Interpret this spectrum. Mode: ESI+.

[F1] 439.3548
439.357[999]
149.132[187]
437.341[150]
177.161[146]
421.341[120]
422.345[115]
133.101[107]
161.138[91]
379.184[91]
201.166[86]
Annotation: Ion formula probably C30H47O2+. RT 7.7 min.

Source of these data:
Source: Mus musculus
Instrument: maXis
Study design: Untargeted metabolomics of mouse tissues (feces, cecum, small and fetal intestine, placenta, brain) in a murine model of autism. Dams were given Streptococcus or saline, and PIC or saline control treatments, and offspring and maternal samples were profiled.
Sample metadata: material: feces
Data set: CalTech murine model autism study
